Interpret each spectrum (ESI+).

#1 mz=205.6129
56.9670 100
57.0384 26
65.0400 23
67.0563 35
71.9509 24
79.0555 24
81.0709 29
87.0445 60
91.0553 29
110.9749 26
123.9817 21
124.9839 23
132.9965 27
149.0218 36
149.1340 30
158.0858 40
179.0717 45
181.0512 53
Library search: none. No formula scored well. It comes off at 20.5 min.

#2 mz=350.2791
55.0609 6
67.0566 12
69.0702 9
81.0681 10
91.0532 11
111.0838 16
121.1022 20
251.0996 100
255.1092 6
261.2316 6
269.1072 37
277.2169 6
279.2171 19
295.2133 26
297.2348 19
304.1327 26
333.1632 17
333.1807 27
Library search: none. No formula scored well. Low-mass fragments fit 121.1022 C9H13+, 69.0702 C5H9+. It comes off at 20.3 min.

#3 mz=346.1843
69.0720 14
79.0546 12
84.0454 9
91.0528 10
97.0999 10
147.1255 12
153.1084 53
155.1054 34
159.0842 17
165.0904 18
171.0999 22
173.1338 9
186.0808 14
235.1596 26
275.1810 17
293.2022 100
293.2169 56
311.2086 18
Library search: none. No formula scored well. Low-mass fragments fit 173.1338 C13H17+, 147.1255 C5H15N4O+, 84.0454 C4H6NO+, 79.0546 C6H7+. It comes off at 20.2 min.

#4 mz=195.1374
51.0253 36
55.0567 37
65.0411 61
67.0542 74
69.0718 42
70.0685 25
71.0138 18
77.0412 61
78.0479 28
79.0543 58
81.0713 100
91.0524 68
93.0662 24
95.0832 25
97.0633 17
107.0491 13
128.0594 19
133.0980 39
The ion is C12H19O2+. Another ion of the same compound would help confirm this. Some main peaks are unassigned, so the spectrum may be mixed. It comes off at 20.4 min.

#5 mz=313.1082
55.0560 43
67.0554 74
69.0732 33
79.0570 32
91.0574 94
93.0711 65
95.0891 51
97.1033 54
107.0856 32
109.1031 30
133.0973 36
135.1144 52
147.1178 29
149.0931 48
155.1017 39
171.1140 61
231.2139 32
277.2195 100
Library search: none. No formula scored well. Low-mass fragments fit 133.0973 C5H13N2O2+, 107.0856 C8H11+, 93.0711 C7H9+, 67.0554 C5H7+. It comes off at 20.3 min.

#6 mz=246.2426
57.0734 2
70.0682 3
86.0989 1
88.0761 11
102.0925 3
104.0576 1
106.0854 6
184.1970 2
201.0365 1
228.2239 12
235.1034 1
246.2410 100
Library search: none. No formula scored well. Low-mass fragments fit 106.0854 C4H12NO2+, 102.0925 C5H12NO+, 88.0761 C4H10NO+. It comes off at 20.4 min.

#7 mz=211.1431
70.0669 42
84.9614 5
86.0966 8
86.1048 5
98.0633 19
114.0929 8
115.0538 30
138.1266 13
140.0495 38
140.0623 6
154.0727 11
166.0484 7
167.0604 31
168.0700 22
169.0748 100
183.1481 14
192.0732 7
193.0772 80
Tentative composition C11H19N2O2+. This scan alone may not settle the call. Some main peaks are unassigned, so the spectrum may be mixed. It comes off at 20.2 min.

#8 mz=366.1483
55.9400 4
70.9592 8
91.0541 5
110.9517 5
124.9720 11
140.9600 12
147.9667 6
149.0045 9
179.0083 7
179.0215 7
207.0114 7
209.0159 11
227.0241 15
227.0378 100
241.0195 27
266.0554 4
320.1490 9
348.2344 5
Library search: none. Ranked ion formulas (unconfirmed): C17H24N3O4S+ (score 0.09, explains 51%). It comes off at 20.5 min.

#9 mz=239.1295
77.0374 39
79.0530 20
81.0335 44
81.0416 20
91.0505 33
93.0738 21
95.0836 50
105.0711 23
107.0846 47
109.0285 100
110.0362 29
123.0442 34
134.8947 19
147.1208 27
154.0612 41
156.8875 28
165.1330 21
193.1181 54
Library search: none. No formula scored well. Low-mass fragments fit 105.0711 C8H9+. It comes off at 20.4 min.

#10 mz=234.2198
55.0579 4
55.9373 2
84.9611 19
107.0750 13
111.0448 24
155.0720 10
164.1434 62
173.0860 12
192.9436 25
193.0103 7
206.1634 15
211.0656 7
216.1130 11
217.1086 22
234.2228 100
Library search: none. No formula scored well. Low-mass fragments fit 164.1434 C11H18N+. It comes off at 20.4 min.

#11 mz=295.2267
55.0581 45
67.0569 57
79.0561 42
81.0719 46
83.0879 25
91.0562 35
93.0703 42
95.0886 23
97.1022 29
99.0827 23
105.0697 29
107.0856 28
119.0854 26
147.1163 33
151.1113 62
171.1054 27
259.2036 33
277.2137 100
The ion is C18H31O3+. This scan alone may not settle the call. It comes off at 20.5 min.

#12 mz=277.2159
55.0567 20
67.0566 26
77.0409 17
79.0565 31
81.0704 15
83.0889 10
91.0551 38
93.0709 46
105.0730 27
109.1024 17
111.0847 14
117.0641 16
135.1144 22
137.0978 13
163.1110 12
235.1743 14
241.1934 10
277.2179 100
The ion is C18H29O2+. It comes off at 20.5 min.

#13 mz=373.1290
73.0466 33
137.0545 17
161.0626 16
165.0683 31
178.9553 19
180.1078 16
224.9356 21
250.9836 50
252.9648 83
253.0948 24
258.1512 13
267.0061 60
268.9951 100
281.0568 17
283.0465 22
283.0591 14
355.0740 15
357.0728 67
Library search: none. No formula scored well. It comes off at 20.4 min.

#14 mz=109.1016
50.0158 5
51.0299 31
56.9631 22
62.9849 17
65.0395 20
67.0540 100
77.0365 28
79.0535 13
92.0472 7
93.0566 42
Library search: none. No formula scored well. Losses from the precursor: C3H6 to 67.0540. Low-mass fragments fit 67.0540 C5H7+, 65.0395 C5H5+. It comes off at 20.4 min.

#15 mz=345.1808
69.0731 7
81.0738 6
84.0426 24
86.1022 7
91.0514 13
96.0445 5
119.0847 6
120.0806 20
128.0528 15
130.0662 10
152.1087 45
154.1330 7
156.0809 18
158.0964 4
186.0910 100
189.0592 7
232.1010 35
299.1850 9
Tentative composition C19H25N2O4+. Confidence 0.69. It comes off at 20.3 min.
Annotated peaks: 91.0514: C2H7N2O2+; 96.0445: C5H6NO+; 119.0847: C9H11+; 120.0806: C8H10N+; 130.0662: C9H8N+; 156.0809: C11H10N+ (C8H15NO4 lost); 158.0964: C11H12N+ (C8H13NO4 lost); 186.0910: C12H12NO+ (C7H13NO3 lost); 232.1010: C16H12N2+•

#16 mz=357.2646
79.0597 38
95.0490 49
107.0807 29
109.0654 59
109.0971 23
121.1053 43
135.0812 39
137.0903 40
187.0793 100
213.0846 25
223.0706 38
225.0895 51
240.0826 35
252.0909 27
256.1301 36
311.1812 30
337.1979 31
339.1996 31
Tentative composition C20H37O5+. This scan alone may not settle the call. Some main peaks are unassigned, so the spectrum may be mixed. It comes off at 20.3 min.

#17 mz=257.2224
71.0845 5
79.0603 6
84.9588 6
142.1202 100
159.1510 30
The ion is C14H29N2O2+. This scan alone may not settle the call. Some main peaks are unassigned, so the spectrum may be mixed. It comes off at 20.3 min.

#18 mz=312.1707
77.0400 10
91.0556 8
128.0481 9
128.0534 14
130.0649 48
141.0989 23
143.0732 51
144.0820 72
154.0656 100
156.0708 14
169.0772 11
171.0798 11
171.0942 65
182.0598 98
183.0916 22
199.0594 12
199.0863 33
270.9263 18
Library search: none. Ranked ion formulas (unconfirmed): C18H22N3O2+ (score 0.84, explains 59%). Top candidate: [M+H]+ of C18H21N3O2. Assuming C18H22N3O2+: fragments: 199.0863 C12H11N2O+, 183.0916 C12H11N2+, 182.0598 C12H8NO+, 169.0772 C11H9N2+, 154.0656 C11H8N+, 144.0820 C10H10N+, 130.0649 C9H8N+. It comes off at 20.2 min.

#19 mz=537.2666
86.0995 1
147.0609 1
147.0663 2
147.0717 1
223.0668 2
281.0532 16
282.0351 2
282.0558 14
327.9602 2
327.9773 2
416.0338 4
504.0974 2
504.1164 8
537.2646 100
Likely siloxane background ion. Confidence 0.95. It comes off at 20.2 min.

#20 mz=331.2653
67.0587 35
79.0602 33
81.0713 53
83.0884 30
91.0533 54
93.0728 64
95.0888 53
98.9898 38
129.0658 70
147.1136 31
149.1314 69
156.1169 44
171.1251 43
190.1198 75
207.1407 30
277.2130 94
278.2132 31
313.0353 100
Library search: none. No formula scored well. Low-mass fragments fit 129.0658 C5H9N2O2+. It comes off at 20.5 min.

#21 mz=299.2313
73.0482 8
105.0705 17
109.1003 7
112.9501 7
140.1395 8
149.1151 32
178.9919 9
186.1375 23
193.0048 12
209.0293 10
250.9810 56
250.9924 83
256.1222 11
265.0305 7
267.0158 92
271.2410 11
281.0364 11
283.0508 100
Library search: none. No formula scored well. It comes off at 20.4 min.

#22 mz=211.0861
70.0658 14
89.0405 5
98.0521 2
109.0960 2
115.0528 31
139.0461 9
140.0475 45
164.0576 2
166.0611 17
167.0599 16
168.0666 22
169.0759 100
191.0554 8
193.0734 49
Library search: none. No formula scored well. Losses from the precursor: C2H2O to 169.0759. Low-mass fragments fit 168.0666 C8H10NO3+, 70.0658 C4H8N+. It comes off at 20.2 min.

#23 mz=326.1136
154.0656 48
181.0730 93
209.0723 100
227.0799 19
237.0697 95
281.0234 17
C17H16N3O4+; most likely C17H15N3O4 as [M+H]+. No structure assigned. Confidence 0.84. It comes off at 20.2 min.
Possible structures for C17H15N3O4 [M+H]+ (probability): COC(=O)CNC(=O)c1cc(-c2ccco2)nn1-c1ccccc1 (8%); N#CC(=CNc1cccc2c(O)cccc12)C(=O)NCCC(=O)O (6%); COC(=O)c1cc(-c2ccccc2)c2c(=O)n(C)c(=O)n(C)c2n1 (5%); other (81%)
Annotated peaks: 154.0656: C11H8N+ (C6H8N2O4 lost); 181.0730: C9H11NO3+•; 209.0723: C13H9N2O+ (C4H7NO3 lost)

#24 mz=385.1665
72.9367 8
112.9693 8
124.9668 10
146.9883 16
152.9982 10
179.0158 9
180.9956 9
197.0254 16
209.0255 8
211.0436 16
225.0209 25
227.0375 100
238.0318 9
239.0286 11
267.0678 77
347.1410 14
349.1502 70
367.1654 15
Tentative composition C19H29O6S+. Confidence 0.55. It comes off at 20.5 min.
Annotated peaks: 112.9693: C4HO2S+; 179.0158: C9H7O2S+; 180.9956: C8H5O3S+; 211.0436: C10H11O3S+ (C9H18O3 lost); 225.0209: C10H9O4S+ (C9H20O2 lost); 227.0375: C10H11O4S+ (C9H18O2 lost); 267.0678: C13H15O4S+ (C6H14O2 lost)

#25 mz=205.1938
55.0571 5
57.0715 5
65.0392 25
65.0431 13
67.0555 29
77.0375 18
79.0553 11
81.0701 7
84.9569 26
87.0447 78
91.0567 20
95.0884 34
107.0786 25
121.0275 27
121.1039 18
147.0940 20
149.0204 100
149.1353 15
Tentative composition C15H25+. The call may need more than this one scan. Some main peaks are unassigned, so the spectrum may be mixed. It comes off at 20.2 min.

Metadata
Source given for the study: vinegar
Acquired on: Agilent 5977B,  TripleTOF5600
Material: commercial vinegar
Data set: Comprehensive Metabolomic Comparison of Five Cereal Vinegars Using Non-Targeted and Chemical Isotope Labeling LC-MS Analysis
Keywords: GC-MS, LC-MS
Accession: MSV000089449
